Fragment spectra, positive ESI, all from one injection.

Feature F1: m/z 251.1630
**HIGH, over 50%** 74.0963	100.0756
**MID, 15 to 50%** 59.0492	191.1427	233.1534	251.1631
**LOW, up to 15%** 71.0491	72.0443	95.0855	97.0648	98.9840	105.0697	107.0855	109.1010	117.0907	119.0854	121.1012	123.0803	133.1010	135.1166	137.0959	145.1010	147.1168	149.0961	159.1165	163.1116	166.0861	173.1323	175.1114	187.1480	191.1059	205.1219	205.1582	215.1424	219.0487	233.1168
Ion C15H23O3+, likely [M+H]+ of C15H22O3; structure open. Retention 908 s.

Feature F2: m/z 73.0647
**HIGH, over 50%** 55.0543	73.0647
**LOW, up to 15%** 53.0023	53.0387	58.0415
Ion C4H9O+, likely [M+H]+ of C4H8O; structure open. Estimated probability 0.95. Retention 908 s.
Chance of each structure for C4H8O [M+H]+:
- Butanone, CCC(C)=O, p=0.47
- 2-methylpropanal, CC(C)C=O, p=0.11
- none of these, p=0.42
Peaks:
- m/z 55.0543 C4H7+ (loss of H2O)
- m/z 73.0647 C4H9O+ (precursor)

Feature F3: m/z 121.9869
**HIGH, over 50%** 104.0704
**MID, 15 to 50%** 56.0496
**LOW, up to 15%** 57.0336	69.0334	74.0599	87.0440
No confident formula. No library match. Retention 909 s.

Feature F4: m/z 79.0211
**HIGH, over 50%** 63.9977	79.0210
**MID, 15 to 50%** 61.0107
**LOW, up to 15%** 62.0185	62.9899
[M+H]+ of C2H6OS: Dimethyl sulfoxide, C[S+](C)[O-]. Estimated probability 0.90. Retention 910 s.
Chance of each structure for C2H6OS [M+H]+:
- Dimethyl sulfoxide, C[S+](C)[O-], p=0.90
- none of these, p=0.10
Peaks:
- m/z 61.0107 C2H5S+ (loss of H2O)
- m/z 79.0210 C2H7OS+ (precursor)

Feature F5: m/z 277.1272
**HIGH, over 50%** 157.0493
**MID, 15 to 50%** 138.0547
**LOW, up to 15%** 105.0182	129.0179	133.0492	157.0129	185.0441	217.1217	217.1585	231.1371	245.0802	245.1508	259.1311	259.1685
Likely Triethyl citrate, CCOC(=O)CC(O)(CC(=O)OCC)C(=O)OCC (C12H20O7, [M+H]+). Class: Carboxylic acids and derivatives. Estimated probability 0.79. Retention 912 s.
Chance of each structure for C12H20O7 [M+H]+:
- Triethyl citrate, CCOC(=O)CC(O)(CC(=O)OCC)C(=O)OCC, p=0.79
- none of these, p=0.21
Peaks:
- m/z 129.0179 C5H5O4+ (loss of C7H16O3)
- m/z 133.0492 C5H9O4+ (loss of C7H12O3)
- m/z 157.0493 C7H9O4+ (loss of C5H12O3)

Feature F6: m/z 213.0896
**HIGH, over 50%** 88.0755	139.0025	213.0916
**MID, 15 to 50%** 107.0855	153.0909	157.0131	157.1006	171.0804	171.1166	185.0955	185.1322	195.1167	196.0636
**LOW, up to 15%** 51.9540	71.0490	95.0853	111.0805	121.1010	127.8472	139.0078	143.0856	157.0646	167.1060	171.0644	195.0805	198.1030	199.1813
Best ion formula, uncertain: C14H13O2+. A better scan would help confirm this. Retention 913 s.

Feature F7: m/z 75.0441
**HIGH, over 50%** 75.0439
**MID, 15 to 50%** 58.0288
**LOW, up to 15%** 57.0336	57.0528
Ion C3H7O2+, likely [M+H]+ of C3H6O2; structure open. Retention 913 s.

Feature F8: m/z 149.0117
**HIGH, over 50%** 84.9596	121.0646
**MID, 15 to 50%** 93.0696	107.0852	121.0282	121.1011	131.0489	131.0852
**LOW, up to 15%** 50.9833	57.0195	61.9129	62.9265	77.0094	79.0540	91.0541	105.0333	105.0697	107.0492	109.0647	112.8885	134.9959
No confident formula. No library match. Retention 913 s.

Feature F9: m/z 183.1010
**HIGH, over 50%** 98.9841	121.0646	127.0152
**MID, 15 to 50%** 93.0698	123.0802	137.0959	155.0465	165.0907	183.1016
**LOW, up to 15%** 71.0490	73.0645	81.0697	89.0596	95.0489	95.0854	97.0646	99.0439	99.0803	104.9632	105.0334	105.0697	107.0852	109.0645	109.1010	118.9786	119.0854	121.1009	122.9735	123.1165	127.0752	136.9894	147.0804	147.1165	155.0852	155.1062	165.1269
Ion C10H15O3+, likely [M+H]+ of C10H14O3; structure open. Retention 915 s.

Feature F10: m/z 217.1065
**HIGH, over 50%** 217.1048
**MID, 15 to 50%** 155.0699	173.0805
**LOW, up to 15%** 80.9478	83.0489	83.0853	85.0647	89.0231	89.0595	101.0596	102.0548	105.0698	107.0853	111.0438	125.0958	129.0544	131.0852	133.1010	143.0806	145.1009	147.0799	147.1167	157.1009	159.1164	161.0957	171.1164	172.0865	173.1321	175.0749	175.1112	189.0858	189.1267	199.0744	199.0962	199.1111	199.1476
Small ions: 172.0865 C10H10N3+, 155.0699 C8H11O3+, 129.0544 C6H9O3+, 111.0438 C6H7O2+, 101.0596 C5H9O2+, 89.0595 C4H9O2+, 83.0489 C5H7O+. No confident formula. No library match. Retention 916 s.

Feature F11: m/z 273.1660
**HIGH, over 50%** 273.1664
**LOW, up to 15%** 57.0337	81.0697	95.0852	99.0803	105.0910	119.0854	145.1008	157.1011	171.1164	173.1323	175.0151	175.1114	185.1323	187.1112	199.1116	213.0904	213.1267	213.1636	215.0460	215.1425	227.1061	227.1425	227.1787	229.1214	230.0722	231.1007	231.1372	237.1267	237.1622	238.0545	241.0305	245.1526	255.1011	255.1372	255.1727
Best ion formula, uncertain: C12H26NaO5+. May be an in-source fragment. Retention 917 s.

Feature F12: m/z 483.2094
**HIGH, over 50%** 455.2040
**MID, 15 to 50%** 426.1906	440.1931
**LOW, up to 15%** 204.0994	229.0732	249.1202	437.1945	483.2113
Ion C25H28N6NaO3+, likely [M+Na]+ of C25H28N6O3; structure open. Retention 917 s.

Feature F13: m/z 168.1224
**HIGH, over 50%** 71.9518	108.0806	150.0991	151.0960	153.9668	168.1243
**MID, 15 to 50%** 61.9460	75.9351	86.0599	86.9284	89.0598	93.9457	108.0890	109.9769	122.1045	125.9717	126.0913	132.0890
Best ion formula, uncertain: C6H18NO4+. Another ion of the same compound would help confirm this. Retention 918 s.

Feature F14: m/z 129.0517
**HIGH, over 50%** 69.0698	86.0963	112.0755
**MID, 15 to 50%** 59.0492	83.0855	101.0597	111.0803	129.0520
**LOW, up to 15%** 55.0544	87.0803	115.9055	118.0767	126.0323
Small ions: 59.0492 C3H7O+. No confident formula. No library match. Retention 918 s.

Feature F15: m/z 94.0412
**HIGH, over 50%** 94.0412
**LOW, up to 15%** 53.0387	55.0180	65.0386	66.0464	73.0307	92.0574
Neutral losses: CO to 66.0464. Small ions: 65.0386 C5H5+, 55.0180 C3H3O+, 53.0387 C4H5+. No confident formula. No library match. Retention 919 s.

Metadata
Mass spectrometer: Q Exactive HF
Study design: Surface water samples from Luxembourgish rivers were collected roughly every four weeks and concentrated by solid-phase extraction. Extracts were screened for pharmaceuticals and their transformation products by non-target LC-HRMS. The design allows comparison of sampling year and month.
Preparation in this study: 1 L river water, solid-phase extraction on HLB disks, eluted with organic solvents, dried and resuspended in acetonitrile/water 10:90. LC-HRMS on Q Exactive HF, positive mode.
Sample metadata: setting: river, Luxembourg monitoring; method: LC-HRMS Q Exactive HF, positive mode; material: river surface water; extract: solid-phase extraction (HLB disk), acetonitrile/water 10:90
Title: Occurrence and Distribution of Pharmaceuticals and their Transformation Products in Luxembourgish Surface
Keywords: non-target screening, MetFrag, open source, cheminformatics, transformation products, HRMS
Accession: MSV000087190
